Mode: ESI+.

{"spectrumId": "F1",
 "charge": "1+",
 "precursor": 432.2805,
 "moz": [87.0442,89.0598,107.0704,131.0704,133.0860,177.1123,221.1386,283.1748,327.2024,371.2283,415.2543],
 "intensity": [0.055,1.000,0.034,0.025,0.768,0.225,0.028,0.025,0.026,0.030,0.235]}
Small ions: 89.0598 C4H9O2+, 87.0442 C4H7O2+. Possible markers: 89.0598 (polyethylene glycol unit). Formula: undetermined. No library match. Observed at 3.8 min.

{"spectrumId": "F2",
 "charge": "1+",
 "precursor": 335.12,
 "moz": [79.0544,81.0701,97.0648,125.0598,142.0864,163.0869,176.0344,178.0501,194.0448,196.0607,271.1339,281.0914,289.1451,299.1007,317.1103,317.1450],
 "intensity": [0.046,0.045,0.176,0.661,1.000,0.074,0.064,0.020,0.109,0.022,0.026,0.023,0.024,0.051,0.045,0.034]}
Small ions: 142.0864 C7H12NO2+, 125.0598 C7H9O2+, 97.0648 C6H9O+. Formula: undetermined. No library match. Observed at 4.1 min.

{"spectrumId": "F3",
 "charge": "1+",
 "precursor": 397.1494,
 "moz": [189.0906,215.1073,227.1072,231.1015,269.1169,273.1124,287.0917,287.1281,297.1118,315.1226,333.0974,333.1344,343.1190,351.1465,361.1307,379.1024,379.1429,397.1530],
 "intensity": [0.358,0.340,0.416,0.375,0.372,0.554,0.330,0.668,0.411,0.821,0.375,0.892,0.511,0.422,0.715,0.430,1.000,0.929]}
Formula: undetermined. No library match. Observed at 3.8 min.

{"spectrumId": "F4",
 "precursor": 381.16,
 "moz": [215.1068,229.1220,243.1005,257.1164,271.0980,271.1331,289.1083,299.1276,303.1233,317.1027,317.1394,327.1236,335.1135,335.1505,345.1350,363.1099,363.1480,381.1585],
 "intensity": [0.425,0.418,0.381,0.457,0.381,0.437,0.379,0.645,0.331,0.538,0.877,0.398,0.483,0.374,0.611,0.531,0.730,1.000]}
Likely calcium adduct ion: CaC13H31N3O5S+. Observed at 4.1 min.

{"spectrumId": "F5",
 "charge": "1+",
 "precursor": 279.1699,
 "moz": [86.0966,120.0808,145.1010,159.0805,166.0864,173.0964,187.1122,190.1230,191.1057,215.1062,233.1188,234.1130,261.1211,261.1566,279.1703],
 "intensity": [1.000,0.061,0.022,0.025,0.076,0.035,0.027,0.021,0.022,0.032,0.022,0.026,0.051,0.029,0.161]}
Small ions: 120.0808 C8H10N+, 86.0966 C5H12N+. Possible markers: 86.0966 (leucine or isoleucine immonium). Formula: undetermined. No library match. Observed at 4.0 min.

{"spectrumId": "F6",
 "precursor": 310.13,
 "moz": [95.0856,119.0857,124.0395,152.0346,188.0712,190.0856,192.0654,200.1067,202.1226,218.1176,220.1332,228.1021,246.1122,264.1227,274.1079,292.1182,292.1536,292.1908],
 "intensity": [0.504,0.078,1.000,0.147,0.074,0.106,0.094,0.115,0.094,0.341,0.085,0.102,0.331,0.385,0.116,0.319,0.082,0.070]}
Likely calcium adduct ion: CaC12H25NO4Na+. Observed at 3.9 min.

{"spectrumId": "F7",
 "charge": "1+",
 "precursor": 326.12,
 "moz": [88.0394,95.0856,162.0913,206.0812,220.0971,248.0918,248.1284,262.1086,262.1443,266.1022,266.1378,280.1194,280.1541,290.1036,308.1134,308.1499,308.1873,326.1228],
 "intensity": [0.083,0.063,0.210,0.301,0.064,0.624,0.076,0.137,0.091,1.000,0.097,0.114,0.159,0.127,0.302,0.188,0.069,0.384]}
Small ions: 95.0856 C7H11+, 88.0394 C3H6NO2+. Formula: undetermined. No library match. Observed at 3.9 min.

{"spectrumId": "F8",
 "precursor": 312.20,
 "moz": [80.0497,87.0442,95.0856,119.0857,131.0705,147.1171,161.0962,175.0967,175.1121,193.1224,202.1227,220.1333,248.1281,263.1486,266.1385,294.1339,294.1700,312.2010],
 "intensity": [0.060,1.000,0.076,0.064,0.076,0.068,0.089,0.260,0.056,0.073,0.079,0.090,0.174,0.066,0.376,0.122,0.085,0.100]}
Small ions: 147.1171 C11H15+, 119.0857 C9H11+, 95.0856 C7H11+, 87.0442 C4H7O2+, 80.0497 C5H6N+. Formula: undetermined. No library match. Observed at 3.9 min.

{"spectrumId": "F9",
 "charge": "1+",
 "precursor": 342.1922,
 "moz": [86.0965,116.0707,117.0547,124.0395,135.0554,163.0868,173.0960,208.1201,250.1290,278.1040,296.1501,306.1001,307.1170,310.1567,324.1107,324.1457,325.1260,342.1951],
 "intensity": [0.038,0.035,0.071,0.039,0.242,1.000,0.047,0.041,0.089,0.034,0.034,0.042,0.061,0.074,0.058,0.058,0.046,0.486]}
Small ions: 117.0547 C5H9O3+. Formula: undetermined. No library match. Observed at 3.8 min.

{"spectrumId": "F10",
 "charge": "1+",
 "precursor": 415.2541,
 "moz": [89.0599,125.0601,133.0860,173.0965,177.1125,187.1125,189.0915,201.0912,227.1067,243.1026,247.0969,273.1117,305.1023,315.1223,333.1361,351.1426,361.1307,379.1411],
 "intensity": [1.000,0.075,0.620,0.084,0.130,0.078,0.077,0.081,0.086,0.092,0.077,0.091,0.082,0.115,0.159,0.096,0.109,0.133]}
Small ions: 125.0601 C7H9O2+, 89.0599 C4H9O2+. Possible markers: 89.0599 (polyethylene glycol unit). Formula: undetermined. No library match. Observed at 3.8 min.

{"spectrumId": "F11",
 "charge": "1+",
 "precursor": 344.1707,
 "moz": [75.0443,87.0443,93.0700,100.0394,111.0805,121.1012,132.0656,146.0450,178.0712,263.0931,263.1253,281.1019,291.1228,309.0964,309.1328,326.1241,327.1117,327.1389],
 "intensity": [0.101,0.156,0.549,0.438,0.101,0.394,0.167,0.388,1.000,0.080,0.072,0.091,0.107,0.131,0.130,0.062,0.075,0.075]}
Small ions: 146.0450 C5H8NO4+, 132.0656 C5H10NO3+, 121.1012 C9H13+, 111.0805 C7H11O+, 100.0394 C4H6NO2+, 93.0700 C7H9+, 87.0443 C4H7O2+, 75.0443 C3H7O2+. Formula: undetermined. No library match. Observed at 3.9 min.

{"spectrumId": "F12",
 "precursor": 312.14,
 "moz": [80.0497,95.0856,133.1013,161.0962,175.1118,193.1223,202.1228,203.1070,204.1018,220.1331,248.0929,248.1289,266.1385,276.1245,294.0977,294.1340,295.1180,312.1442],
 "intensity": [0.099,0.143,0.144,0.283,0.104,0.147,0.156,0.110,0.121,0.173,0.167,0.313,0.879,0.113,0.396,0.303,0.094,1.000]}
Small ions: 95.0856 C7H11+, 80.0497 C5H6N+. Formula: undetermined. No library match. Observed at 4.1 min.

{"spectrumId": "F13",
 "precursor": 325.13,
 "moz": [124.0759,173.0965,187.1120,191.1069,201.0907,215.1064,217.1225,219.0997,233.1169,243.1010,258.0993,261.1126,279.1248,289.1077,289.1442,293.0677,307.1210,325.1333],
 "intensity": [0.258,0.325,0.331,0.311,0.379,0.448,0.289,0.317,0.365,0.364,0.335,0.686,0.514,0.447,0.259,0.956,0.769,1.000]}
Likely calcium adduct ion: CaC13H26O5Na+. Observed at 4.1 min.

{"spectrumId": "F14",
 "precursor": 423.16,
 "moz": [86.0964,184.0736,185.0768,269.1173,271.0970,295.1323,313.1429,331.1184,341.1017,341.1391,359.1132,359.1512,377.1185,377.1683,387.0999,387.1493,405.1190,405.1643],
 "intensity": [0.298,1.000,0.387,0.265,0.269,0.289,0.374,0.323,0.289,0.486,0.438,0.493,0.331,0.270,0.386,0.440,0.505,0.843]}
Likely iron adduct ion: FeC16H35N2O5S+. Observed at 4.0 min.

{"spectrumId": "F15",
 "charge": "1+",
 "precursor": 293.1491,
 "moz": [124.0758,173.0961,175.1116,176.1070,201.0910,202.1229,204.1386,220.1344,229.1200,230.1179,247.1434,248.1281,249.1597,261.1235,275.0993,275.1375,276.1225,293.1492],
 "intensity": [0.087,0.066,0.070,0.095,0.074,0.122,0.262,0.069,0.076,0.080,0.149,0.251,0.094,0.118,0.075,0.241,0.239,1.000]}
Small ions: 124.0758 C7H10NO+. Formula: undetermined. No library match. Observed at 3.8 min.

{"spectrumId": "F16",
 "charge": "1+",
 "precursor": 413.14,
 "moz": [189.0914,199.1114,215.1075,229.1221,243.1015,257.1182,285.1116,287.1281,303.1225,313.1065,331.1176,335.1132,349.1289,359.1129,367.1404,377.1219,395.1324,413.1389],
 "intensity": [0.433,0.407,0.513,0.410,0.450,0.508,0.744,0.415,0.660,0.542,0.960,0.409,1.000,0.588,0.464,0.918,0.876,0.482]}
Likely calcium adduct ion: CaC14H31NO8S+. Observed at 3.8 min.

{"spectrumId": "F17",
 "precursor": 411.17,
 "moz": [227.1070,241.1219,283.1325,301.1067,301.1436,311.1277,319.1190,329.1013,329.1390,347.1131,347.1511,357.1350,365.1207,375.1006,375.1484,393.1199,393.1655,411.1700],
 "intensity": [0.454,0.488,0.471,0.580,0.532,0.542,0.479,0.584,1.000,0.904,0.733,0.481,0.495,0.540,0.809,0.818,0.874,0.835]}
Reads as metal adduct ion. Observed at 4.0 min.

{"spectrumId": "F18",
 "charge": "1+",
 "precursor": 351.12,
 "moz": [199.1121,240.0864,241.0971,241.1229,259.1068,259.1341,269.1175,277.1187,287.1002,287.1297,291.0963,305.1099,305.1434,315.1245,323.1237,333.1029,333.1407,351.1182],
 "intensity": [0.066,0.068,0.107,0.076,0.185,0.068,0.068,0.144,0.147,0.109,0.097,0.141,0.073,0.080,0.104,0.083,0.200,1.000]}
Formula: undetermined. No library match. Observed at 3.8 min.

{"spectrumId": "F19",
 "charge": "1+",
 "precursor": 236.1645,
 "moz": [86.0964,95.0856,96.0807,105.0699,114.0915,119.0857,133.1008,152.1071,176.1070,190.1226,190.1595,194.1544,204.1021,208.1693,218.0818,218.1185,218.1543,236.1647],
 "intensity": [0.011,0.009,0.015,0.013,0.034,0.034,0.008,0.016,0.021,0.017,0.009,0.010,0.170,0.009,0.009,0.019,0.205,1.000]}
Small ions: 152.1071 C9H14NO+, 119.0857 C9H11+, 114.0915 C6H12NO+, 105.0699 C8H9+, 96.0807 C6H10N+, 86.0964 C5H12N+. Formula: undetermined. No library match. Observed at 3.9 min.

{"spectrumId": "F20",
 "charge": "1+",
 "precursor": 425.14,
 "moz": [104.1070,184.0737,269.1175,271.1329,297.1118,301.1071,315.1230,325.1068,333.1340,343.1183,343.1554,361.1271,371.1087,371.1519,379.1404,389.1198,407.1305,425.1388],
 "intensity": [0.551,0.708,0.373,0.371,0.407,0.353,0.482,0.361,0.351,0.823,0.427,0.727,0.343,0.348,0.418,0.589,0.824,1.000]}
Likely calcium adduct ion: CaC15H31NO8S+. A better scan would help confirm this. Observed at 4.0 min.

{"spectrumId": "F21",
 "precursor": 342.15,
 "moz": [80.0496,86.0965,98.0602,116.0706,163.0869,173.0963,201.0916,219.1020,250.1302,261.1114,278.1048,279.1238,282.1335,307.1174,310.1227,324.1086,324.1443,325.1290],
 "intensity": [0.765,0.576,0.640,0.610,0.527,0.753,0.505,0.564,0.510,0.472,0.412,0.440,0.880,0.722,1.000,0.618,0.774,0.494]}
Small ions: 116.0706 C5H10NO2+, 98.0602 C5H8NO+, 86.0965 C5H12N+, 80.0496 C5H6N+. Possible markers: 86.0965 (leucine or isoleucine immonium). Formula: undetermined. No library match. Observed at 3.9 min.

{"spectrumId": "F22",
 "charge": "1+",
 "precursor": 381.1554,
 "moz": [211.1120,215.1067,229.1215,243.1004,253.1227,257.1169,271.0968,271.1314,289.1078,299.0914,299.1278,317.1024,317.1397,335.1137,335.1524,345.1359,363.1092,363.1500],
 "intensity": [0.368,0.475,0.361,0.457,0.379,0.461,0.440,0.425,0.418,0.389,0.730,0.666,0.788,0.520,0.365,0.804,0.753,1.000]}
Formula: undetermined. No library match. Observed at 3.9 min.

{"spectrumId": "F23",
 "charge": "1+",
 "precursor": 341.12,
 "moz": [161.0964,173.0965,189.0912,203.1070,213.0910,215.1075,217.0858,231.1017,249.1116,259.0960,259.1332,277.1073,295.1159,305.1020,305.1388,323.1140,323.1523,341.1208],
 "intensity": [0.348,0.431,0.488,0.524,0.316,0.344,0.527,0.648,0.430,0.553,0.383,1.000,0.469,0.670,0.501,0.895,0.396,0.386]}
Likely calcium adduct ion: CaC14H25N2O3S+. Observed at 3.9 min.

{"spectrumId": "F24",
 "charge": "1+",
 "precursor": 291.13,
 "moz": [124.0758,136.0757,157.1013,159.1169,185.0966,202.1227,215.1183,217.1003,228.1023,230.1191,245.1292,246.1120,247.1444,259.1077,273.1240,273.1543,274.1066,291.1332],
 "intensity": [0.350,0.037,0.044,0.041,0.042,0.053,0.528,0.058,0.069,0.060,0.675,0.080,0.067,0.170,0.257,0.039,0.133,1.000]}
Small ions: 136.0757 C8H10NO+, 124.0758 C7H10NO+. Formula: undetermined. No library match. Observed at 3.9 min.

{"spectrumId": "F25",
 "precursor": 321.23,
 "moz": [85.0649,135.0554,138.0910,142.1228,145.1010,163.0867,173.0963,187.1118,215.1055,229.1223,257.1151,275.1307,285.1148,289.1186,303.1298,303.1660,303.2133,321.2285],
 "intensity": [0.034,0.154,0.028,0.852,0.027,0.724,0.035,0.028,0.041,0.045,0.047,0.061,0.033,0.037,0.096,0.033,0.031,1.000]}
Small ions: 142.1228 C8H16NO+. Formula: undetermined. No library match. Observed at 4.0 min.

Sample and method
Source given for the study: environmental samples
MS platform: Q Exactive
Method: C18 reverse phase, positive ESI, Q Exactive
Latitude and longitude as deposited: 34.85 N, 121.45 W
Material: seawater dissolved organic matter
Extract: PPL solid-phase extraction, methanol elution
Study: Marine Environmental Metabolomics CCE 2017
